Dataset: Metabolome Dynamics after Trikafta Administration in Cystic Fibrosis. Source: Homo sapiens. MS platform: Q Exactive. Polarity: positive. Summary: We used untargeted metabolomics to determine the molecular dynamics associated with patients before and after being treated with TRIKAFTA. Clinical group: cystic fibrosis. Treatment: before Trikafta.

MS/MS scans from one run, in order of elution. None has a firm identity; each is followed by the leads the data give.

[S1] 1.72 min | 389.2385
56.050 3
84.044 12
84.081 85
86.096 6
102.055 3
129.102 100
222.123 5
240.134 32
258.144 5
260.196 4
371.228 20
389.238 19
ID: [M+H]+ of C17H32N4O6; a weak lead is Glu-Lys-Leu, CC(C)CC(NC(=O)C(CCCCN)NC(=O)C(N)CCC(=O)O)C(=O)O or something close to it. Estimated probability 0.51.
Fragment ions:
  84.044: C4H6NO+
  84.081: C5H10N+
  86.096: C5H12N+
  129.102: C6H13N2O+
  240.134: C11H18N3O3+
  258.144: C11H20N3O4+
  260.196: C12H26N3O3+
  371.228: C17H31N4O5+
  389.238: C17H33N4O6+ (precursor)
Chance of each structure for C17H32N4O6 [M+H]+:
  16% Glu-Lys-Leu, CC(C)CC(NC(=O)C(CCCCN)NC(=O)C(N)CCC(=O)O)C(=O)O
  5% Glu-Lys-Ile, CCC(C)C(NC(=O)C(CCCCN)NC(=O)C(N)CCC(=O)O)C(=O)O
  79% other

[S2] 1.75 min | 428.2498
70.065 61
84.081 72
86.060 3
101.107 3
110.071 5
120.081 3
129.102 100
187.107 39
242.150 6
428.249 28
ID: Tentative composition C19H34N5O6+. Another ion of the same compound would help confirm this. Estimated probability 0.57.
Fragment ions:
  70.065: C4H8N+
  84.081: C5H10N+
  110.071: C5H8N3+
  129.102: C6H13N2O+
  187.107: C8H15N2O3+
  242.150: C11H20N3O3+
  428.249: C19H34N5O6+ (precursor)

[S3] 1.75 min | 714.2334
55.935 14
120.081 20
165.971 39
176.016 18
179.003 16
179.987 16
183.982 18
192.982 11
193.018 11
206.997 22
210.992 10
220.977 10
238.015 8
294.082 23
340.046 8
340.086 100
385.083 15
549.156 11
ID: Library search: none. Formula: undetermined. Low-mass fragments fit 120.081 C8H10N+. Often a marker: 120.081 (phenylalanine immonium); isomers are possible.

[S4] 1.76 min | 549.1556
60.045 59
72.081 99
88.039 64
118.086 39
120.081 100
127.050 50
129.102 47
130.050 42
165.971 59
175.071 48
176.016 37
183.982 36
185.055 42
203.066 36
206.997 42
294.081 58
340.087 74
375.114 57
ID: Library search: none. Formula: undetermined. Low-mass fragments fit 130.050 C5H8NO3+, 129.102 C6H13N2O+, 127.050 C5H7N2O2+, 120.081 C8H10N+, 118.086 C5H12NO2+, 88.039 C3H6NO2+, 72.081 C4H10N+, 60.045 C2H6NO+. Often a marker: 120.081 (phenylalanine immonium); isomers are possible.

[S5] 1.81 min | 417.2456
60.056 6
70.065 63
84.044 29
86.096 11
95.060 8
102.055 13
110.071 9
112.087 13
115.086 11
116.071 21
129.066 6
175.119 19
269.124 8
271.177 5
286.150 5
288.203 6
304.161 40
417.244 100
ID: [M+H]+ of C17H32N6O6; a weak lead is Glu-Arg-Leu, CC(C)CC(NC(=O)C(CCCN=C(N)N)NC(=O)C(N)CCC(=O)O)C(=O)O or something close to it. Likely class: Polypeptides. Estimated probability 0.51.
Fragment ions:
  70.065: C4H8N+
  84.044: C4H6NO+
  86.096: C5H12N+
  95.060: C5H7N2+
  102.055: C4H8NO2+
  110.071: C5H8N3+
  112.087: C5H10N3+
  115.086: C5H11N2O+
  116.071: C5H10NO2+
  129.066: C5H9N2O2+
  175.119: C6H15N4O2+
  269.124: C11H17N4O4+
  271.177: C12H23N4O3+
  286.150: C11H20N5O4+
  288.203: C12H26N5O3+
  304.161: C11H22N5O5+
  417.244: C17H33N6O6+ (precursor)

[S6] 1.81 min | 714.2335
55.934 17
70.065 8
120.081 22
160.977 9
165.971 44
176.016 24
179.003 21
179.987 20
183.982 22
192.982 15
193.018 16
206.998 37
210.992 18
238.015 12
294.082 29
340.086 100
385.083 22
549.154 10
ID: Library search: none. Formula: undetermined. Low-mass fragments fit 120.081 C8H10N+, 70.065 C4H8N+. Often a marker: 120.081 (phenylalanine immonium); isomers are possible.

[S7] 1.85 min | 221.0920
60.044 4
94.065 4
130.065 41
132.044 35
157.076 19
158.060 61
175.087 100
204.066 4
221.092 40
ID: Tentatively Oxindolylalanine, NC(CC1C(=O)Nc2ccccc21)C(=O)O (C11H12N2O3, [M+H]+). Likely class: Indoles and derivatives. Estimated probability 0.64.
Fragment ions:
  130.065: C9H8N+
  132.044: C8H6NO+
  157.076: C10H9N2+
  158.060: C10H8NO+
  175.087: C10H11N2O+
  204.066: C11H10NO3+
  221.092: C11H13N2O3+ (precursor)
Chance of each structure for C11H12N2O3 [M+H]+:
  64% Oxindolylalanine, NC(CC1C(=O)Nc2ccccc21)C(=O)O
  4% O=C(O)C1CC2c3ccccc3NOC2N1
  4% 2-(3-amino-2-oxo-3,4-dihydro-1H-quinolin-4-yl)acetic acid, NC1C(=O)Nc2ccccc2C1CC(=O)O
  3% O=C(O)C1CC2(O)c3ccccc3NC2N1
  25% other

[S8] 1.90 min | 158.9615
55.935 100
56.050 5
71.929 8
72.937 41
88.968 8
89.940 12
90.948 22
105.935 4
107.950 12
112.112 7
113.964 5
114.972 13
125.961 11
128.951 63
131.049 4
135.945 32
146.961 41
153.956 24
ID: Likely inorganic or metal-containing ion. Estimated probability 0.80.

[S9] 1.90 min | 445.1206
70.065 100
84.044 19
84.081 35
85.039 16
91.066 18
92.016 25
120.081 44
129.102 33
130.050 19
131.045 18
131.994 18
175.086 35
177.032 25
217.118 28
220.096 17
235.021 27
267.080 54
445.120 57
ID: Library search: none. Formula: undetermined. Low-mass fragments fit 130.050 C5H8NO3+, 129.102 C6H13N2O+, 120.081 C8H10N+, 85.039 C3H5N2O+, 84.081 C5H10N+, 84.044 C4H6NO+, 70.065 C4H8N+. Often a marker: 120.081 (phenylalanine immonium), 84.081 (lysine or pipecolate immonium), 84.044 (glutamate or glutamine fragment); isomers are possible.

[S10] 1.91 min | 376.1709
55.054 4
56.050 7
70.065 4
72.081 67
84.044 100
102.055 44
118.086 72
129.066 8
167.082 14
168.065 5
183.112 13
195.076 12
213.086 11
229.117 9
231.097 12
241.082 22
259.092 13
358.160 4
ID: [M+H]+ of C15H25N3O8; a weak lead is Glu-Glu-Val, CC(C)C(NC(=O)C(CCC(=O)O)NC(=O)C(N)CCC(=O)O)C(=O)O or something close to it. Likely class: Polypeptides. Estimated probability 0.59.
Fragment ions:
  55.054: C4H7+
  56.050: C3H6N+
  70.065: C4H8N+
  72.081: C4H10N+
  84.044: C4H6NO+
  102.055: C4H8NO2+
  118.086: C5H12NO2+
  129.066: C5H9N2O2+
  167.082: C8H11N2O2+
  168.065: C8H10NO3+
  183.112: C9H15N2O2+
  195.076: C9H11N2O3+
  213.086: C9H13N2O4+
  229.117: C10H17N2O4+
  231.097: C9H15N2O5+
  241.082: C10H13N2O5+
  259.092: C10H15N2O6+
  358.160: C15H24N3O7+
Chance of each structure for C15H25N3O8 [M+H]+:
  59% Glu-Glu-Val, CC(C)C(NC(=O)C(CCC(=O)O)NC(=O)C(N)CCC(=O)O)C(=O)O
  41% other

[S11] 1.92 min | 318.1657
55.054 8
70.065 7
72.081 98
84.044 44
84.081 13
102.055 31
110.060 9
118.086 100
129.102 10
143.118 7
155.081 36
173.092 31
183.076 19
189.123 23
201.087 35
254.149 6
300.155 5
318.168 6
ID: [M+H]+ of C13H23N3O6; a weak lead is Glu-Ala-Val, CC(NC(=O)C(N)CCC(=O)O)C(=O)NC(C(=O)O)C(C)C or something close to it. Estimated probability 0.54.
Fragment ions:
  55.054: C4H7+
  70.065: C4H8N+
  72.081: C4H10N+
  84.044: C4H6NO+
  84.081: C5H10N+
  102.055: C4H8NO2+
  110.060: C6H8NO+
  118.086: C5H12NO2+
  129.102: C6H13N2O+
  143.118: C7H15N2O+
  155.081: C7H11N2O2+
  173.092: C7H13N2O3+
  183.076: C8H11N2O3+
  189.123: C8H17N2O3+
  201.087: C8H13N2O4+
  300.155: C13H22N3O5+
  318.168: C13H24N3O6+ (precursor)
Chance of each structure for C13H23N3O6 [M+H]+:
  54% Glu-Ala-Val, CC(NC(=O)C(N)CCC(=O)O)C(=O)NC(C(=O)O)C(C)C
  46% other

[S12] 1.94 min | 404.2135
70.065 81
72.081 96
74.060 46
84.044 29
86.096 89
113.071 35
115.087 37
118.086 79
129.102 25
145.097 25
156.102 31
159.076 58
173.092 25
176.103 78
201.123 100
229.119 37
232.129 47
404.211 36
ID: [M+H]+ of C16H29N5O7; a weak lead is CC(C)C(NC(=O)C(N)CCC(=O)O)C(=O)NC(CCCNC(N)=O)C(=O)O or something close to it. Estimated probability 0.51.
Fragment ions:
  70.065: C4H8N+
  72.081: C4H10N+
  74.060: C3H8NO+
  84.044: C4H6NO+
  86.096: C5H12N+
  113.071: C5H9N2O+
  115.087: C5H11N2O+
  118.086: C5H12NO2+
  129.102: C6H13N2O+
  145.097: C6H13N2O2+
  156.102: C8H14NO2+
  159.076: C6H11N2O3+
  173.092: C7H13N2O3+
  176.103: C6H14N3O3+
  201.123: C9H17N2O3+
  229.119: C10H17N2O4+
  232.129: C9H18N3O4+
  404.211: C16H30N5O7+ (precursor)
Chance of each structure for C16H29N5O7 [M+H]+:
  19% CC(C)C(NC(=O)C(N)CCC(=O)O)C(=O)NC(CCCNC(N)=O)C(=O)O
  81% other

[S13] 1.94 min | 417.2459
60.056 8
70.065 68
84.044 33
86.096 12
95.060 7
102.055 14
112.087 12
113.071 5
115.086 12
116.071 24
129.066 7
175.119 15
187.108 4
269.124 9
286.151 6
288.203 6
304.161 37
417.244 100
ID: [M+H]+ of C17H32N6O6; a weak lead is Glu-Arg-Leu, CC(C)CC(NC(=O)C(CCCN=C(N)N)NC(=O)C(N)CCC(=O)O)C(=O)O or something close to it. Estimated probability 0.51.
Fragment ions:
  70.065: C4H8N+
  84.044: C4H6NO+
  86.096: C5H12N+
  95.060: C5H7N2+
  102.055: C4H8NO2+
  112.087: C5H10N3+
  113.071: C5H9N2O+
  115.086: C5H11N2O+
  116.071: C5H10NO2+
  129.066: C5H9N2O2+
  175.119: C6H15N4O2+
  187.108: C8H15N2O3+
  269.124: C11H17N4O4+
  286.151: C11H20N5O4+
  288.203: C12H26N5O3+
  304.161: C11H22N5O5+
  417.244: C17H33N6O6+ (precursor)

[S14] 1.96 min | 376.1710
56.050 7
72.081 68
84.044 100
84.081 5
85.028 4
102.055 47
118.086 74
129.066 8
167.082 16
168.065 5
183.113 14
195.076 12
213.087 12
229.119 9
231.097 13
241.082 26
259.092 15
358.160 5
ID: [M+H]+ of C15H25N3O8; a weak lead is Glu-Glu-Val, CC(C)C(NC(=O)C(CCC(=O)O)NC(=O)C(N)CCC(=O)O)C(=O)O or something close to it. Estimated probability 0.59.
Fragment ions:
  56.050: C3H6N+
  72.081: C4H10N+
  84.044: C4H6NO+
  84.081: C5H10N+
  85.028: C4H5O2+
  102.055: C4H8NO2+
  118.086: C5H12NO2+
  129.066: C5H9N2O2+
  167.082: C8H11N2O2+
  168.065: C8H10NO3+
  183.113: C9H15N2O2+
  195.076: C9H11N2O3+
  213.087: C9H13N2O4+
  229.119: C10H17N2O4+
  231.097: C9H15N2O5+
  241.082: C10H13N2O5+
  259.092: C10H15N2O6+
  358.160: C15H24N3O7+
Chance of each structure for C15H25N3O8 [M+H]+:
  59% Glu-Glu-Val, CC(C)C(NC(=O)C(CCC(=O)O)NC(=O)C(N)CCC(=O)O)C(=O)O
  41% other

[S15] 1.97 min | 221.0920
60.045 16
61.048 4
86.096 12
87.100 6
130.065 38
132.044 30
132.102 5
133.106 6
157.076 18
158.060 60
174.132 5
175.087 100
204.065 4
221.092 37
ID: Tentatively Oxindolylalanine, NC(CC1C(=O)Nc2ccccc21)C(=O)O (C11H12N2O3, [M+H]+). Estimated probability 0.62.
Fragment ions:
  60.045: C2H6NO+
  130.065: C9H8N+
  132.044: C8H6NO+
  157.076: C10H9N2+
  158.060: C10H8NO+
  175.087: C10H11N2O+
  204.065: C11H10NO3+
  221.092: C11H13N2O3+ (precursor)
Chance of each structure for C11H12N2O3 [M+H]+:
  62% Oxindolylalanine, NC(CC1C(=O)Nc2ccccc21)C(=O)O
  4% O=C(O)C1CC2c3ccccc3NOC2N1
  4% 2-(3-amino-2-oxo-3,4-dihydro-1H-quinolin-4-yl)acetic acid, NC1C(=O)Nc2ccccc2C1CC(=O)O
  3% O=C(O)C1CC2(O)c3ccccc3NC2N1
  27% other

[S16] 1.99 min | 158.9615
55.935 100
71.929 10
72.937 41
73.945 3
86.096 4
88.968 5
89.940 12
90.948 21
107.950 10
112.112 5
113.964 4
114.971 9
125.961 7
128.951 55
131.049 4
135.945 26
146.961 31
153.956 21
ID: Likely inorganic or metal-containing ion. Estimated probability 0.80.

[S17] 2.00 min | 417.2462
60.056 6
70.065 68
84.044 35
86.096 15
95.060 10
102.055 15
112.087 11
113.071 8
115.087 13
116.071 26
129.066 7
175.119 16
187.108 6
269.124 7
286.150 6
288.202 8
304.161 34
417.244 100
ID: [M+H]+ of C17H32N6O6; a weak lead is Glu-Arg-Leu, CC(C)CC(NC(=O)C(CCCN=C(N)N)NC(=O)C(N)CCC(=O)O)C(=O)O or something close to it. Estimated probability 0.50.
Fragment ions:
  70.065: C4H8N+
  84.044: C4H6NO+
  86.096: C5H12N+
  95.060: C5H7N2+
  102.055: C4H8NO2+
  112.087: C5H10N3+
  113.071: C5H9N2O+
  115.087: C5H11N2O+
  116.071: C5H10NO2+
  129.066: C5H9N2O2+
  175.119: C6H15N4O2+
  187.108: C8H15N2O3+
  269.124: C11H17N4O4+
  286.150: C11H20N5O4+
  288.202: C12H26N5O3+
  304.161: C11H22N5O5+
  417.244: C17H33N6O6+ (precursor)

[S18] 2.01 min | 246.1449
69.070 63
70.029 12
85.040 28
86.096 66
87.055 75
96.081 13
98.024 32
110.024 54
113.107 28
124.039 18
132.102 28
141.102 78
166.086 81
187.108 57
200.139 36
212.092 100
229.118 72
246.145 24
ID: Ion C10H20N3O4+, likely [M+H]+ of C10H19N3O4; structure open. Estimated probability 1.00.
Fragment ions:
  69.070: C5H9+
  70.029: C3H4NO+
  85.040: C3H5N2O+
  86.096: C5H12N+
  87.055: C3H7N2O+
  96.081: C6H10N+
  98.024: C4H4NO2+
  110.024: C5H4NO2+
  113.107: C6H13N2+
  124.039: C6H6NO2+
  132.102: C6H14NO2+
  141.102: C7H13N2O+
  166.086: C9H12NO2+
  187.108: C8H15N2O3+
  200.139: C9H18N3O2+
  229.118: C10H17N2O4+
  246.145: C10H20N3O4+ (precursor)
Chance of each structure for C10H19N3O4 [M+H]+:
  18% Asparaginyl-Isoleucine, CCC(C)C(NC(=O)C(N)CC(N)=O)C(=O)O
  4% Asn-Leu, CC(C)CC(NC(=O)C(N)CC(N)=O)C(=O)O
  78% other

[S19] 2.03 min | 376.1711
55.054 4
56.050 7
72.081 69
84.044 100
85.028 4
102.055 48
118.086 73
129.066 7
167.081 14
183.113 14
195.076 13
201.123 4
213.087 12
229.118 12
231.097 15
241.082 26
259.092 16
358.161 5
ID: [M+H]+ of C15H25N3O8; a weak lead is Glu-Glu-Val, CC(C)C(NC(=O)C(CCC(=O)O)NC(=O)C(N)CCC(=O)O)C(=O)O or something close to it. Likely class: Polypeptides. Estimated probability 0.59.
Fragment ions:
  55.054: C4H7+
  56.050: C3H6N+
  72.081: C4H10N+
  84.044: C4H6NO+
  85.028: C4H5O2+
  102.055: C4H8NO2+
  118.086: C5H12NO2+
  129.066: C5H9N2O2+
  167.081: C8H11N2O2+
  183.113: C9H15N2O2+
  195.076: C9H11N2O3+
  201.123: C9H17N2O3+
  213.087: C9H13N2O4+
  229.118: C10H17N2O4+
  231.097: C9H15N2O5+
  241.082: C10H13N2O5+
  259.092: C10H15N2O6+
  358.161: C15H24N3O7+
Chance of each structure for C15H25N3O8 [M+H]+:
  59% Glu-Glu-Val, CC(C)C(NC(=O)C(CCC(=O)O)NC(=O)C(N)CCC(=O)O)C(=O)O
  41% other

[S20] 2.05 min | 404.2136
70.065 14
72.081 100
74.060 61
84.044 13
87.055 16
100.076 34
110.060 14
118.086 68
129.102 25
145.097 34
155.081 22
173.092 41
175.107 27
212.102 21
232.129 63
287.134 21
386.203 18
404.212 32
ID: Ion C16H30N5O7+, likely [M+H]+ of C16H29N5O7; structure open. A better scan would help confirm this. Estimated probability 0.86.
Fragment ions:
  70.065: C4H8N+
  72.081: C4H10N+
  74.060: C3H8NO+
  84.044: C4H6NO+
  87.055: C3H7N2O+
  100.076: C5H10NO+
  110.060: C6H8NO+
  118.086: C5H12NO2+
  129.102: C6H13N2O+
  145.097: C6H13N2O2+
  155.081: C7H11N2O2+
  173.092: C7H13N2O3+
  175.107: C7H15N2O3+
  212.102: C9H14N3O3+
  232.129: C9H18N3O4+
  287.134: C11H19N4O5+
  386.203: C16H28N5O6+
  404.212: C16H30N5O7+ (precursor)
Chance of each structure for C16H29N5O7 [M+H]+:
  15% CC(C)C(NC(=O)C(N)CCC(=O)O)C(=O)NC(CCCNC(N)=O)C(=O)O
  85% other

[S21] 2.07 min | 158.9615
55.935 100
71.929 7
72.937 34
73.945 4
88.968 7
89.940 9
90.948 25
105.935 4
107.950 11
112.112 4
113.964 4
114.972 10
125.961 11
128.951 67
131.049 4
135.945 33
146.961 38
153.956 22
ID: Likely inorganic or metal-containing ion. Estimated probability 0.80.

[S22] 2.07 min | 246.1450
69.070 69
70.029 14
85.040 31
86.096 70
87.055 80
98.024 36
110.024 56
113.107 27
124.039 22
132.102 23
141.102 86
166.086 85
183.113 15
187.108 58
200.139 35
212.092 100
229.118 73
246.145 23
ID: Ion C10H20N3O4+, likely [M+H]+ of C10H19N3O4; structure open. Likely class: Carboxylic acids and derivatives. Estimated probability 1.00.
Fragment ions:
  69.070: C5H9+
  70.029: C3H4NO+
  85.040: C3H5N2O+
  86.096: C5H12N+
  87.055: C3H7N2O+
  98.024: C4H4NO2+
  110.024: C5H4NO2+
  113.107: C6H13N2+
  124.039: C6H6NO2+
  132.102: C6H14NO2+
  141.102: C7H13N2O+
  166.086: C9H12NO2+
  183.113: C9H15N2O2+
  187.108: C8H15N2O3+
  200.139: C9H18N3O2+
  229.118: C10H17N2O4+
  246.145: C10H20N3O4+ (precursor)
Chance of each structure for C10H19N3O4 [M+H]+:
  18% Asparaginyl-Isoleucine, CCC(C)C(NC(=O)C(N)CC(N)=O)C(=O)O
  4% Asn-Leu, CC(C)CC(NC(=O)C(N)CC(N)=O)C(=O)O
  78% other

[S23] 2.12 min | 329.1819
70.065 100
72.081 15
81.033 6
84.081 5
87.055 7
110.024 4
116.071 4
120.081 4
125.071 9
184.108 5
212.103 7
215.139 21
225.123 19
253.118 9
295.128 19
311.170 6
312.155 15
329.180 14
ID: [M+H]+ of C14H24N4O5; probably Asn-Pro-Val, CC(C)C(NC(=O)C1CCCN1C(=O)C(N)CC(N)=O)C(=O)O or a near isomer. Estimated probability 0.71.
Fragment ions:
  70.065: C4H8N+
  72.081: C4H10N+
  81.033: C5H5O+
  84.081: C5H10N+
  87.055: C3H7N2O+
  110.024: C5H4NO2+
  116.071: C5H10NO2+
  120.081: C8H10N+
  125.071: C6H9N2O+
  184.108: C8H14N3O2+
  212.103: C9H14N3O3+
  215.139: C10H19N2O3+
  225.123: C11H17N2O3+
  253.118: C12H17N2O4+
  311.170: C14H23N4O4+
  312.155: C14H22N3O5+
  329.180: C14H25N4O5+ (precursor)
Chance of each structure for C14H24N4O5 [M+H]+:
  71% Asn-Pro-Val, CC(C)C(NC(=O)C1CCCN1C(=O)C(N)CC(N)=O)C(=O)O
  29% other

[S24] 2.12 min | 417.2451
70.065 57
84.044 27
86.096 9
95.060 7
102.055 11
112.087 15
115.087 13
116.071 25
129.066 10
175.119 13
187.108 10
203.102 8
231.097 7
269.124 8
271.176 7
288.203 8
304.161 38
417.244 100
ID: [M+H]+ of C17H32N6O6; a weak lead is Glu-Arg-Leu, CC(C)CC(NC(=O)C(CCCN=C(N)N)NC(=O)C(N)CCC(=O)O)C(=O)O or something close to it. Estimated probability 0.50.
Fragment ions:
  70.065: C4H8N+
  84.044: C4H6NO+
  86.096: C5H12N+
  95.060: C5H7N2+
  102.055: C4H8NO2+
  112.087: C5H10N3+
  115.087: C5H11N2O+
  116.071: C5H10NO2+
  129.066: C5H9N2O2+
  175.119: C6H15N4O2+
  187.108: C8H15N2O3+
  203.102: C8H15N2O4+
  231.097: C9H15N2O5+
  269.124: C11H17N4O4+
  271.176: C12H23N4O3+
  288.203: C12H26N5O3+
  304.161: C11H22N5O5+
  417.244: C17H33N6O6+ (precursor)

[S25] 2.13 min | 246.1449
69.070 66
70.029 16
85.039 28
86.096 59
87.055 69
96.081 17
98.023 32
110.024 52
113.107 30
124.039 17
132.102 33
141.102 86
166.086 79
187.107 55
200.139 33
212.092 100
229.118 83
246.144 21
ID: Ion C10H20N3O4+, likely [M+H]+ of C10H19N3O4; structure open. Estimated probability 1.00.
Fragment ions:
  69.070: C5H9+
  70.029: C3H4NO+
  85.039: C3H5N2O+
  86.096: C5H12N+
  87.055: C3H7N2O+
  96.081: C6H10N+
  98.023: C4H4NO2+
  110.024: C5H4NO2+
  113.107: C6H13N2+
  124.039: C6H6NO2+
  132.102: C6H14NO2+
  141.102: C7H13N2O+
  166.086: C9H12NO2+
  187.107: C8H15N2O3+
  200.139: C9H18N3O2+
  229.118: C10H17N2O4+
  246.144: C10H20N3O4+ (precursor)
Chance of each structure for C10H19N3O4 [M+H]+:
  18% Asparaginyl-Isoleucine, CCC(C)C(NC(=O)C(N)CC(N)=O)C(=O)O
  4% Asn-Leu, CC(C)CC(NC(=O)C(N)CC(N)=O)C(=O)O
  78% other
